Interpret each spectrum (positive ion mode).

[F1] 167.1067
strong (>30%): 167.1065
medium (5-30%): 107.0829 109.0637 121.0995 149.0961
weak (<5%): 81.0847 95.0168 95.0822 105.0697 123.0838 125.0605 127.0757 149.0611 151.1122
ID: Ion formula C10H15O2+; adduct and structure open. This scan alone may not settle the call. RT 2.4 min.

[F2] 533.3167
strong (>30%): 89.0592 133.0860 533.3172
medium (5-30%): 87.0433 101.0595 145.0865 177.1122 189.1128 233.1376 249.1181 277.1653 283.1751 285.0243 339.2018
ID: Likely formula C23H48O13 ([M+H]+, ion C23H49O13+). Confidence 0.78. RT 2.5 min.
Candidates for C23H48O13 [M+H]+, with the chance of each: OCCOCCOCCOCCOCCOCC(O)COCCOCCOCCOCCOCCO (in silico) 0.05; OCCOCCOCCOCCOCCOCCOCC(O)COCCOCCOCCOCCO (in silico) 0.03; OCCOCCOCCOCC(COCCOCCO)(COCCOCCO)COCCOCCO 0.03; something else 0.89
Annotated peaks: 533.3172 C23H49O13+ (precursor); 339.2018 C15H31O8+; 283.1751 C12H27O7+; 233.1376 C11H21O5+; 189.1128 C9H17O4+; 145.0865 C7H13O3+; 101.0595 C5H9O2+; 89.0592 C4H9O2+; 87.0433 C4H7O2+

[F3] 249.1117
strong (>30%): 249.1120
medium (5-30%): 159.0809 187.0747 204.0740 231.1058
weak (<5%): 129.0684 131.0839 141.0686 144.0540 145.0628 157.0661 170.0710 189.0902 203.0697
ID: Ion formula C14H17O4+; adduct and structure open. This scan alone may not settle the call. RT 2.6 min.

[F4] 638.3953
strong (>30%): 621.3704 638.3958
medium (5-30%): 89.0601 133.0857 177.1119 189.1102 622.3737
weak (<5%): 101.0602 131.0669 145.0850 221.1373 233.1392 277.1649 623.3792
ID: Likely formula C27H56O15 ([M+NH4]+, ion C27H60NO15+). Confidence 0.77. RT 2.7 min.
Annotated peaks: 638.3958 C27H60NO15+ (precursor); 621.3704 C27H57O15+ (loss of NH3); 277.1649 C13H25O6+; 145.0850 C7H13O3+; 101.0602 C5H9O2+; 89.0601 C4H9O2+

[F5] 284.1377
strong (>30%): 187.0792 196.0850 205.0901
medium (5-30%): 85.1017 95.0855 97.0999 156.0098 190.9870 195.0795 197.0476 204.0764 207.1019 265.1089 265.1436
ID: Low-mass fragments fit 95.0855 C7H11+. No formula scored well. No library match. RT 2.4 min.

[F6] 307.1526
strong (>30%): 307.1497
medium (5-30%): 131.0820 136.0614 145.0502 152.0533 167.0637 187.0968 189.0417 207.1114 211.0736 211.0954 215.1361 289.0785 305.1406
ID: Best ion formula, uncertain: C15H24NaO5+. This scan alone may not settle the call. RT 2.6 min.

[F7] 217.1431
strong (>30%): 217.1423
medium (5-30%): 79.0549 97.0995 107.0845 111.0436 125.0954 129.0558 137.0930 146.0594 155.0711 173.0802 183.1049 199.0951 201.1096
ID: Best ion formula, uncertain: C11H21O4+. RT 2.5 min.

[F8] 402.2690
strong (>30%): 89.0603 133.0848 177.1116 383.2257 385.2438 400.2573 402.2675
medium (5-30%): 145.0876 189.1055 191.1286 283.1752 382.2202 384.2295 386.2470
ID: Best ion formula, uncertain: C17H40NO9+. Confidence 0.58. RT 2.5 min.
Candidates for C17H36O9 [M+NH4]+, with the chance of each: COCCOCCOCCOCCOCCOCCOCCOCCO 0.33; something else 0.67
Annotated peaks: 402.2675 C17H40NO9+ (precursor); 385.2438 C17H37O9+ (loss of NH3); 283.1752 C12H27O7+; 89.0603 C4H9O2+

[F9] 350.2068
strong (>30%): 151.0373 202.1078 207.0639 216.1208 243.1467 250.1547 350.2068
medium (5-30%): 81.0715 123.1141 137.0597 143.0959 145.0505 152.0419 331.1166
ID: Low-mass fragments fit 145.0505 C7H5N4+, 137.0597 C8H9O2+. No formula scored well. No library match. RT 2.7 min.

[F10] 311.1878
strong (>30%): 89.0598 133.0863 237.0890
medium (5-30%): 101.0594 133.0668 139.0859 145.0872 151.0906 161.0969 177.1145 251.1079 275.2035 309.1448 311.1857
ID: Low-mass fragments fit 101.0594 C5H9O2+, 89.0598 C4H9O2+. Often a marker: 89.0598 (polyethylene glycol unit); isomers are possible. No formula scored well. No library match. RT 2.7 min.

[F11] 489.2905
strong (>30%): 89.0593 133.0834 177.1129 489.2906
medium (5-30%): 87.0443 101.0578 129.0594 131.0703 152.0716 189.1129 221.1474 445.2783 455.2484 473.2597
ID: Likely formula C21H44O12 ([M+H]+, ion C21H45O12+). RT 2.4 min.

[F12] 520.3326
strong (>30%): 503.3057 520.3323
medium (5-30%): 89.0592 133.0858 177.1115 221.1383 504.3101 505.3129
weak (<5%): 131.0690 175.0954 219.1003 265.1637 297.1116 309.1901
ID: Likely undecaethylene glycol, OCCOCCOCCOCCOCCOCCOCCOCCOCCOCCOCCO (C22H46O12, [M+NH4]+). Confidence 0.86. RT 2.6 min.
Candidates for C22H46O12 [M+NH4]+, with the chance of each: undecaethylene glycol, OCCOCCOCCOCCOCCOCCOCCOCCOCCOCCOCCO 0.86; something else 0.14
Annotated peaks: 520.3323 C22H50NO12+ (precursor); 503.3057 C22H47O12+ (loss of NH3); 265.1637 C12H25O6+ (*CCOCCOCCOCCOCCOCCO); 221.1383 C10H21O5+ (*CCOCCOCCOCCOCCO); 219.1003 C13H15O3+; 89.0592 C4H9O2+ (*CCOCCO)

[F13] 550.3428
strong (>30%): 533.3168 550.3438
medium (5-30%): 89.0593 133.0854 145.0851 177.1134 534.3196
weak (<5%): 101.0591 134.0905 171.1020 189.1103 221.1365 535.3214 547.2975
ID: Likely formula C23H48O13 ([M+NH4]+, ion C23H52NO13+). Confidence 0.88. RT 2.5 min.
Candidates for C23H48O13 [M+NH4]+, with the chance of each: OCCOCCOCCOCCOCCOCC(O)COCCOCCOCCOCCOCCO (in silico) 0.09; OCCOCCOCCOCCOCCOCCOCC(O)COCCOCCOCCOCCO (in silico) 0.04; something else 0.87
Annotated peaks: 550.3438 C23H52NO13+ (precursor); 533.3168 C23H49O13+ (loss of NH3); 145.0851 C7H13O3+; 101.0591 C5H9O2+; 89.0593 C4H9O2+

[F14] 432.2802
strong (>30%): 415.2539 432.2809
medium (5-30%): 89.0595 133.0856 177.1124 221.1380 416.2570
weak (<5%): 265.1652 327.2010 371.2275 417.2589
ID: Likely Nonaethylene glycol, OCCOCCOCCOCCOCCOCCOCCOCCOCCO (C18H38O10, [M+NH4]+). Likely class: Organooxygen compounds. Confidence 0.87. RT 2.4 min.
Candidates for C18H38O10 [M+NH4]+, with the chance of each: Nonaethylene glycol, OCCOCCOCCOCCOCCOCCOCCOCCOCCO 0.87; something else 0.13
Annotated peaks: 432.2809 C18H42NO10+ (precursor); 415.2539 C18H39O10+ (loss of NH3); 221.1380 C10H21O5+ (*CCOCCOCCOCCOCCO); 89.0595 C4H9O2+ (*CCOCCO)

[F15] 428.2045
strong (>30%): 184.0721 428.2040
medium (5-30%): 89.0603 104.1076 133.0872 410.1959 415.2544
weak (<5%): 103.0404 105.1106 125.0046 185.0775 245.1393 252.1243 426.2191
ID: Tentatively the lipid LPC 9:1;O2 (C17H34NO9P, [M+H]+). This scan alone may not settle the call. Confidence 0.69. RT 2.4 min.
Annotated peaks: 428.2040 C17H35NO9P+ (precursor); 184.0721 C5H15NO4P+; 104.1076 C5H14NO+; 89.0603 C4H9O2+

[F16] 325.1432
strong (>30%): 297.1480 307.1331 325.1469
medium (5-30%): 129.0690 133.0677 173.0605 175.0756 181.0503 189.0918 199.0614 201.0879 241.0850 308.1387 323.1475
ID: Neutral losses: H2O to 307.1331, CO to 297.1480. No formula scored well. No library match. RT 2.6 min.

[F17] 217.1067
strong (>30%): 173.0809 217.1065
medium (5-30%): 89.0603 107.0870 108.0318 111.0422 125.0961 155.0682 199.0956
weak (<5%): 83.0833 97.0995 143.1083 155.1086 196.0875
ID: Best ion formula, uncertain: C10H17O5+. RT 2.5 min.

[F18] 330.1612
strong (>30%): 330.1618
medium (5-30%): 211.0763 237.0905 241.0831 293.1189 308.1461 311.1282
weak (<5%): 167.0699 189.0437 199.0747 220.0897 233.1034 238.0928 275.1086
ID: No formula scored well. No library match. RT 2.7 min.

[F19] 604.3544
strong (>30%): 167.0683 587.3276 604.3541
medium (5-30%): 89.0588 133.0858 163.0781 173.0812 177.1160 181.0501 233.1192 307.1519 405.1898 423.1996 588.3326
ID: Neutral losses: NH3 to 587.3276. No formula scored well. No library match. RT 2.7 min.

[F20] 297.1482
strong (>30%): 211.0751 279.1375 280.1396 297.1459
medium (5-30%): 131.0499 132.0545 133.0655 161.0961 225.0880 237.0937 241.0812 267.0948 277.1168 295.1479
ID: Likely formula C19H20O3 ([M+H]+, ion C19H21O3+). This scan alone may not settle the call. Confidence 0.81. RT 2.6 min.
Annotated peaks: 297.1459 C19H21O3+ (precursor); 279.1375 C19H19O2+ (loss of H2O); 211.0751 C14H11O2+ (loss of C5H10O); 161.0961 C11H13O+; 133.0655 C9H9O+

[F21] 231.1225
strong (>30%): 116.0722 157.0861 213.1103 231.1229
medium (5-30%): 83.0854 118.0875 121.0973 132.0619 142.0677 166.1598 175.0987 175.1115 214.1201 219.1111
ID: Ion formula C11H19O5+; adduct and structure open. This scan alone may not settle the call. RT 2.4 min.

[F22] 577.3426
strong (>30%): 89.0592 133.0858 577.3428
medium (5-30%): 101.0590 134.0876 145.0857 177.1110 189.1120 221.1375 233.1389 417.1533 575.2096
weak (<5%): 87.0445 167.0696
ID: Likely formula C25H52O14 ([M+H]+, ion C25H53O14+). Confidence 0.80. RT 2.6 min.
Annotated peaks: 577.3428 C25H53O14+ (precursor); 233.1389 C11H21O5+; 221.1375 C10H21O5+; 189.1120 C9H17O4+; 167.0696 C9H11O3+; 145.0857 C7H13O3+; 101.0590 C5H9O2+; 89.0592 C4H9O2+; 87.0445 C4H7O2+

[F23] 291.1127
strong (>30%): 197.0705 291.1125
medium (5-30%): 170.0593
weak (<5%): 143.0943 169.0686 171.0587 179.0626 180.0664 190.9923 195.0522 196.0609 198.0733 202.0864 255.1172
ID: Likely formula C18H14N2O2 ([M+H]+, ion C18H15N2O2+). This scan alone may not settle the call. Confidence 0.76. RT 2.4 min.
Annotated peaks: 291.1125 C18H15N2O2+ (precursor); 202.0864 C12H12NO2+ (loss of C6H3N); 197.0705 C12H9N2O+ (loss of C6H6O); 170.0593 C11H8NO+

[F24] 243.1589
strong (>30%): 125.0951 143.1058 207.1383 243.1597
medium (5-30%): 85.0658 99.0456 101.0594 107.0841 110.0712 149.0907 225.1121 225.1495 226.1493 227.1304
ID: Best ion formula, uncertain: C13H23O4+. RT 2.7 min.

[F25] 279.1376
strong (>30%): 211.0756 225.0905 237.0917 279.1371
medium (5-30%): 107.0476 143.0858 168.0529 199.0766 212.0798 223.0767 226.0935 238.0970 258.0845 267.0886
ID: Likely formula C19H18O2 ([M+H]+, ion C19H19O2+). RT 2.6 min.

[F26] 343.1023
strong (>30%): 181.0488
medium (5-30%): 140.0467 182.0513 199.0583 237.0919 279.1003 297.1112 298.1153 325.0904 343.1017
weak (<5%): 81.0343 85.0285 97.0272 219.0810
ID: Ion formula C15H19O9+; adduct and structure open. This scan alone may not settle the call. Confidence 0.92. RT 2.7 min.
Annotated peaks: 343.1017 C15H19O9+ (precursor); 325.0904 C15H17O8+ (loss of H2O); 181.0488 C9H9O4+

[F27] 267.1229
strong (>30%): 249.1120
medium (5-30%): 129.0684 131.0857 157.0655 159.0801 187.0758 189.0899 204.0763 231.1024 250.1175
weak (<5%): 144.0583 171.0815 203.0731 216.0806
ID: Likely formula C14H18O5 ([M+H]+, ion C14H19O5+). This scan alone may not settle the call. Confidence 0.91. RT 2.6 min.
Annotated peaks: 249.1120 C14H17O4+ (loss of H2O); 189.0899 C12H13O2+ (loss of C2H6O3); 187.0758 C12H11O2+ (loss of C2H8O3); 159.0801 C11H11O+; 157.0655 C11H9O+; 131.0857 C10H11+

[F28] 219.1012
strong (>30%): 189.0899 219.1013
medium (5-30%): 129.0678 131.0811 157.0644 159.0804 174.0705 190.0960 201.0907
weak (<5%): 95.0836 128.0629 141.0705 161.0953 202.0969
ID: Likely formula C13H14O3 ([M+H]+, ion C13H15O3+). This scan alone may not settle the call. Confidence 0.77. RT 2.6 min.
Annotated peaks: 219.1013 C13H15O3+ (precursor); 201.0907 C13H13O2+ (loss of H2O); 189.0899 C12H13O2+ (loss of CH2O); 161.0953 C11H13O+ (loss of C2H2O2); 159.0804 C11H11O+ (loss of C2H4O2); 157.0644 C11H9O+ (loss of C2H6O2); 141.0705 C11H9+ (loss of C2H6O3)

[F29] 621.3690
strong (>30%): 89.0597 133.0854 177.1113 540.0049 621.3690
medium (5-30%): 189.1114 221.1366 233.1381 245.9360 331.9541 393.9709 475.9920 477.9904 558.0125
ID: Tentatively OCCOCCOCCOCCOCCOCCOCCOCCOCCOCCOCCOCOCCOCCO or a related isomer (C27H56O15, [M+H]+). RT 2.7 min.
